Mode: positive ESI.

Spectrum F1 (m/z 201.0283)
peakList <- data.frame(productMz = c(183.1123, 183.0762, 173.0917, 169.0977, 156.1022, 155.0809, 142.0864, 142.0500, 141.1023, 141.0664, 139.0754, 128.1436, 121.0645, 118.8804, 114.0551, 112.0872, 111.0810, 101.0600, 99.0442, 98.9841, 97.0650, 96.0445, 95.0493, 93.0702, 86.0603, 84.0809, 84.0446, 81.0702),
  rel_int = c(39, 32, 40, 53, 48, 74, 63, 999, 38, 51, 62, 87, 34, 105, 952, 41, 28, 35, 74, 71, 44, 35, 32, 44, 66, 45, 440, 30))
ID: No confident formula. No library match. RT = 0.7 min

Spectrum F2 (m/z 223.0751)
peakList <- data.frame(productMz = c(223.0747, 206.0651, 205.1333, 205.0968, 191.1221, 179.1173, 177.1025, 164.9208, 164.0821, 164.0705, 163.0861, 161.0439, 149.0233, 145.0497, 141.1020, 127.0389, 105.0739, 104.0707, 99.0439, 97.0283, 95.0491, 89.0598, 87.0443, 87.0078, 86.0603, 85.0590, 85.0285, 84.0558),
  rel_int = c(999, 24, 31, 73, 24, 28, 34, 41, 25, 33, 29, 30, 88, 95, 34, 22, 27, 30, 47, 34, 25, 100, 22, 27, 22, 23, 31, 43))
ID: Small ions: 145.0497 C6H9O4+, 141.1020 C7H13N2O+, 104.0707 C4H10NO2+, 99.0439 C5H7O2+, 89.0598 C4H9O2+, 87.0443 C4H7O2+, 87.0078 C3H3O3+, 86.0603 C4H8NO+, 85.0285 C4H5O2+, 84.0558 C3H6N3+. Possible markers: 89.0598 (polyethylene glycol unit). No confident formula. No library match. RT = 0.7 min

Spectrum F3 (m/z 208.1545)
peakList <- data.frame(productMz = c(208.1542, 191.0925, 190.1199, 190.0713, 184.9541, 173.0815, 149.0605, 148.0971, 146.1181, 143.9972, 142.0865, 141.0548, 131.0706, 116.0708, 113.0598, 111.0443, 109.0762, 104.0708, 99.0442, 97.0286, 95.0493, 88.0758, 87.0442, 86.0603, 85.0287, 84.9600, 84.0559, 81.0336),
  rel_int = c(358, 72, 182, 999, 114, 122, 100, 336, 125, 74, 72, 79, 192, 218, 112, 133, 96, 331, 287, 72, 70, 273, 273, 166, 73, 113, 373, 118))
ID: Tentative composition C9H22NO4+. The call may need more than this one scan. Estimated probability 0.74. RT = 0.9 min.
Peak formulas, by exact mass: 208.1542 = precursor; 148.0971 = C6H14NO3+ (loss of C3H8O); 146.1181 = C7H16NO2+ (loss of C2H6O2); 142.0865 = C7H12NO2+ (loss of C2H10O2); 131.0706 = C6H11O3+ (loss of C3H11NO); 113.0598 = C6H9O2+ (loss of C3H13NO2); 111.0443 = C6H7O2+ (loss of C3H15NO2); 104.0708 = C4H10NO2+; 99.0442 = C5H7O2+; 97.0286 = C5H5O2+; 95.0493 = C6H7O+; 88.0758 = C4H10NO+; 87.0442 = C4H7O2+; 86.0603 = C4H8NO+; 85.0287 = C4H5O2+; 81.0336 = C5H5O+

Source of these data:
Source given for the study: environmental samples
MS platform: Q Exactive
Setting: coral reef
Material: reef water dissolved organic matter
Study: Moorea2021 Diel PearlJam Recharge
